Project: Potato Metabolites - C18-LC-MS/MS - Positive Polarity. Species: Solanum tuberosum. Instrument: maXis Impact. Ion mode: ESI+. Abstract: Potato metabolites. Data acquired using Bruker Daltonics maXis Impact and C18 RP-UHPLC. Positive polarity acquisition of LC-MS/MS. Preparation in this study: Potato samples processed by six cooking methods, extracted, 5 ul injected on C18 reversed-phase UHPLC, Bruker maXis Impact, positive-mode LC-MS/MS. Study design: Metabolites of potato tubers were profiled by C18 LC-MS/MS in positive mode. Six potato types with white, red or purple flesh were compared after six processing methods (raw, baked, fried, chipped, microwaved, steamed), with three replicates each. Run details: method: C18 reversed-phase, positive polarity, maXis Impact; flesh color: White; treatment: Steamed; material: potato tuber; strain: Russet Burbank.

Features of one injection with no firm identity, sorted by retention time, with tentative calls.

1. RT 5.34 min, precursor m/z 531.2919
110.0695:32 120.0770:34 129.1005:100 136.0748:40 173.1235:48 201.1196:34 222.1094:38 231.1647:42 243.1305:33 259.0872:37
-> Unassigned.

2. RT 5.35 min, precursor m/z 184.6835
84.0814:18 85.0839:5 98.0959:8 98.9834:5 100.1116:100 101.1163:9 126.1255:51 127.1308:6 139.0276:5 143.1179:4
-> No confident match or formula.

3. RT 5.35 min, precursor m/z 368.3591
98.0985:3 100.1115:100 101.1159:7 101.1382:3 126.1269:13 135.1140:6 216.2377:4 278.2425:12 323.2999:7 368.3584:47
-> Low-mass fragments fit 126.1269 C8H16N+, 100.1115 C6H14N+.
